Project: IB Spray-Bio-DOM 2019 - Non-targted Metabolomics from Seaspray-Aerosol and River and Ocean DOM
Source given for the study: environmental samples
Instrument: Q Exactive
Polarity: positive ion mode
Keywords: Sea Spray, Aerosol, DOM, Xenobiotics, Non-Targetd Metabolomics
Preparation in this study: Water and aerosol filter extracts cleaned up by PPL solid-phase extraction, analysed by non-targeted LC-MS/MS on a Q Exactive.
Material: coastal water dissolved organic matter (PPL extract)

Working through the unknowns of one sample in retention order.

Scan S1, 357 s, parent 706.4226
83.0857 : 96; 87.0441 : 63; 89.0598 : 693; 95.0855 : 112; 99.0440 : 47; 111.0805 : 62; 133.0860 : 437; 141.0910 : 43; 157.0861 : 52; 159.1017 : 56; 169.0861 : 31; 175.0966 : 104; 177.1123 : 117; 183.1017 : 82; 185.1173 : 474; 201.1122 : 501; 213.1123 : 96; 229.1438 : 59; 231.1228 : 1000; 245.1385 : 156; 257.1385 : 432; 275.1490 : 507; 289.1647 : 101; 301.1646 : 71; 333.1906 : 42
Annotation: C31H64NO16+; most likely C31H60O16 as [M+NH4]+. No structure assigned.
Peaks: 333.1906 C16H29O7+ | 301.1646 C15H25O6+ | 289.1647 C14H25O6+ | 275.1490 C13H23O6+ | 257.1385 C13H21O5+ | 245.1385 C12H21O5+ | 231.1228 C11H19O5+ | 229.1438 C12H21O4+ | 213.1123 C11H17O4+ | 201.1122 C10H17O4+ | 185.1173 C10H17O3+ | 183.1017 C10H15O3+ | 177.1123 C8H17O4+ | 175.0966 C8H15O4+ | 159.1017 C8H15O3+ | 157.0861 C8H13O3+ | 141.0910 C8H13O2+ | 111.0805 C7H11O+ | 99.0440 C5H7O2+ | 95.0855 C7H11+ | 89.0598 C4H9O2+ | 87.0441 C4H7O2+ | 83.0857 C6H11+

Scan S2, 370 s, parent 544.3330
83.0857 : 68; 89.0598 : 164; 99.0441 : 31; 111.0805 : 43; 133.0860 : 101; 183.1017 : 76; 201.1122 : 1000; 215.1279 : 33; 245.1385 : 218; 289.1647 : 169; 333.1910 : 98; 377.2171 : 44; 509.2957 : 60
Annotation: [M+NH4]+ of C24H46O12; best candidate, uncertain: O=C(CCCCCCC(=O)OCCOCCOCCOCCO)OCCOCCOCCOCCO.
Possible structures for C24H46O12 [M+NH4]+ (probability): 0.62 O=C(CCCCCCC(=O)OCCOCCOCCOCCO)OCCOCCOCCOCCO | 0.38 other
Peaks: 509.2957 C24H45O11+ (H2O + NH3 lost) | 289.1647 C14H25O6+ | 245.1385 C12H21O5+ | 201.1122 C10H17O4+ | 183.1017 C10H15O3+ | 111.0805 C7H11O+ | 89.0598 C4H9O2+ | 83.0857 C6H11+

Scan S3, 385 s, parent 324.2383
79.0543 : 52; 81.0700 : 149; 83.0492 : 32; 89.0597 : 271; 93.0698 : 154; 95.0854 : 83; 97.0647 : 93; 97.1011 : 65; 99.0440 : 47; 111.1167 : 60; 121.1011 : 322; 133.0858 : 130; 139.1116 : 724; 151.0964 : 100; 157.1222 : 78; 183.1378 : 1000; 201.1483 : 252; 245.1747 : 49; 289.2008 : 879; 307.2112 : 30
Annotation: C15H34NO6+; most likely C15H30O6 as [M+NH4]+. No structure assigned. Class: Fatty Acyls.
Possible structures for C15H30O6 [M+NH4]+ (probability): 0.07 O=C(CCCCCCCCO)OCCOCCOCCO (in silico) | 0.03 O=C(O)CCCCCCCCOCCOCCOCCO (in silico) | 0.90 other
Peaks: 289.2008 C15H29O5+ (H2O + NH3 lost) | 245.1747 C13H25O4+ (C2H9NO2 lost) | 157.1222 C9H17O2+ | 151.0964 C6H15O4+ | 139.1116 C9H15O+ | 121.1011 C9H13+ | 111.1167 C8H15+ | 99.0440 C5H7O2+ | 97.1011 C7H13+ | 97.0647 C6H9O+ | 95.0854 C7H11+ | 93.0698 C7H9+ | 89.0597 C4H9O2+ | 81.0700 C6H9+ | 79.0543 C6H7+

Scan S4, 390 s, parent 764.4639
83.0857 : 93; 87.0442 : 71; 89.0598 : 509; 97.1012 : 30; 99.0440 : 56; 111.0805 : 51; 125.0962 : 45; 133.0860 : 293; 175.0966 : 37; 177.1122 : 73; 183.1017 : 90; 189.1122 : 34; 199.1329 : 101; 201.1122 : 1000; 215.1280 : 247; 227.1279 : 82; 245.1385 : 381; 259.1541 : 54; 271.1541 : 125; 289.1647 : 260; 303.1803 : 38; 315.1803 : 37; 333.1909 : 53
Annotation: C34H70NO17+; most likely C34H66O17 as [M+NH4]+. No structure assigned.
Possible structures for C34H66O17 [M+NH4]+ (probability): 0.15 O=C(O)CCCCCCC(=O)OCCOCCOCCOCCOCCOCCOCCOCCOCCOCCOCCOCCOCCO (in silico) | 0.85 other
Peaks: 333.1909 C16H29O7+ | 289.1647 C14H25O6+ | 271.1541 C14H23O5+ | 259.1541 C13H23O5+ | 245.1385 C12H21O5+ | 227.1279 C12H19O4+ | 215.1280 C11H19O4+ | 201.1122 C10H17O4+ | 199.1329 C11H19O3+ | 183.1017 C10H15O3+ | 177.1122 C8H17O4+ | 125.0962 C8H13O+ | 111.0805 C7H11O+ | 99.0440 C5H7O2+ | 89.0598 C4H9O2+ | 87.0442 C4H7O2+ | 83.0857 C6H11+

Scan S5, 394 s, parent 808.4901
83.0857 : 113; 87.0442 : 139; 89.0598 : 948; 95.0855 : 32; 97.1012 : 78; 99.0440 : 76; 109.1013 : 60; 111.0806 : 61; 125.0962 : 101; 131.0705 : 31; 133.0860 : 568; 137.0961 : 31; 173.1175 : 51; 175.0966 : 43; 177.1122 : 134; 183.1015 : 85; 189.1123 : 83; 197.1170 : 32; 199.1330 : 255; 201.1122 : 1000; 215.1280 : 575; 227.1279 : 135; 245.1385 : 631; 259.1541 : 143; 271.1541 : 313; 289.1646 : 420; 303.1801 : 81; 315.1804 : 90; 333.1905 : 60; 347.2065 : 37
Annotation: Best ion formula, uncertain: C36H74NO18+.
Peaks: 333.1905 C16H29O7+ | 315.1804 C16H27O6+ | 303.1801 C15H27O6+ | 289.1646 C14H25O6+ | 271.1541 C14H23O5+ | 259.1541 C13H23O5+ | 245.1385 C12H21O5+ | 227.1279 C12H19O4+ | 215.1280 C11H19O4+ | 201.1122 C10H17O4+ | 199.1330 C11H19O3+ | 189.1123 C9H17O4+ | 183.1015 C10H15O3+ | 177.1122 C8H17O4+ | 175.0966 C8H15O4+ | 173.1175 C9H17O3+ | 125.0962 C8H13O+ | 111.0806 C7H11O+ | 109.1013 C8H13+ | 99.0440 C5H7O2+ | 97.1012 C7H13+ | 89.0598 C4H9O2+ | 87.0442 C4H7O2+ | 83.0857 C6H11+

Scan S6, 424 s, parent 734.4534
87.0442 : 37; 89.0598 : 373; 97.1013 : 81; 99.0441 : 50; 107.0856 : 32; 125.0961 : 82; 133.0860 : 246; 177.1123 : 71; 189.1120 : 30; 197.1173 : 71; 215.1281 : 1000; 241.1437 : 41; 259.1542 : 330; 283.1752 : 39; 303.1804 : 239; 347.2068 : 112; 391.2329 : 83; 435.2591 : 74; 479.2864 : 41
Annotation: C33H68NO16+; most likely C33H64O16 as [M+NH4]+. No structure assigned.
Peaks: 391.2329 C19H35O8+ | 347.2068 C17H31O7+ | 303.1804 C15H27O6+ | 259.1542 C13H23O5+ | 241.1437 C13H21O4+ | 215.1281 C11H19O4+ | 197.1173 C11H17O3+ | 177.1123 C8H17O4+ | 125.0961 C8H13O+ | 99.0441 C5H7O2+ | 97.1013 C7H13+ | 89.0598 C4H9O2+

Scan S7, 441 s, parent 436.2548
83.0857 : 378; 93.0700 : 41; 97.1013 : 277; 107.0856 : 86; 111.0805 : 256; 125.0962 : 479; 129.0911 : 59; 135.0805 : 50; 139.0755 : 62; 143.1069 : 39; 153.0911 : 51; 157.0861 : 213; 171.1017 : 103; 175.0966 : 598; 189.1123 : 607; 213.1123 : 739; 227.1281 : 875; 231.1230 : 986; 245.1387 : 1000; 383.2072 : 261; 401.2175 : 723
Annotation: Best ion formula, uncertain: C20H38NO9+.
Peaks: 401.2175 C20H33O8+ (H2O + NH3 lost) | 383.2072 C20H31O7+ (2 H2O + NH3 lost) | 245.1387 C12H21O5+ | 231.1230 C11H19O5+ | 227.1281 C12H19O4+ | 213.1123 C11H17O4+ | 189.1123 C9H17O4+ | 175.0966 C8H15O4+ | 171.1017 C9H15O3+ | 157.0861 C8H13O3+ | 153.0911 C9H13O2+ | 139.0755 C8H11O2+ | 135.0805 C9H11O+ | 129.0911 C7H13O2+ | 125.0962 C8H13O+ | 111.0805 C7H11O+ | 107.0856 C8H11+ | 97.1013 C7H13+ | 93.0700 C7H9+ | 83.0857 C6H11+

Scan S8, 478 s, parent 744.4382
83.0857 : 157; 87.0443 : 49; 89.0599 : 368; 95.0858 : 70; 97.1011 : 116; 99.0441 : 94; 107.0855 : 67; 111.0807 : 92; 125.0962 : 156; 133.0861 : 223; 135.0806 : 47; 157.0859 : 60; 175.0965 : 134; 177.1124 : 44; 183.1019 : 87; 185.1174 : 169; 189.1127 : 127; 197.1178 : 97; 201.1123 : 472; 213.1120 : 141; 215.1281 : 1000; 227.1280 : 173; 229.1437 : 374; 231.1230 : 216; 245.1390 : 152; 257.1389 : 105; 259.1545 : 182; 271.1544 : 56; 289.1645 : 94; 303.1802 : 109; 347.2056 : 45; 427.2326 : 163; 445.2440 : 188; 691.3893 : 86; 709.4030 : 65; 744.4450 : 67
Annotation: Best ion formula, uncertain: C34H66NO16+. This scan alone may not settle the call.
Peaks: 744.4450 C34H66NO16+ precursor | 709.4030 C34H61O15+ (H2O + NH3 lost) | 691.3893 C34H59O14+ (2 H2O + NH3 lost) | 347.2056 C17H31O7+ | 303.1802 C15H27O6+ | 289.1645 C14H25O6+ | 271.1544 C14H23O5+ | 259.1545 C13H23O5+ | 257.1389 C13H21O5+ | 245.1390 C12H21O5+ | 231.1230 C11H19O5+ | 229.1437 C12H21O4+ | 227.1280 C12H19O4+ | 215.1281 C11H19O4+ | 213.1120 C11H17O4+ | 201.1123 C10H17O4+ | 197.1178 C11H17O3+ | 189.1127 C9H17O4+ | 185.1174 C10H17O3+ | 183.1019 C10H15O3+ | 177.1124 C8H17O4+ | 175.0965 C8H15O4+ | 157.0859 C8H13O3+ | 135.0806 C9H11O+ | 125.0962 C8H13O+ | 111.0807 C7H11O+ | 107.0855 C8H11+ | 99.0441 C5H7O2+ | 97.1011 C7H13+ | 95.0858 C7H11+ | 89.0599 C4H9O2+ | 87.0443 C4H7O2+ | 83.0857 C6H11+
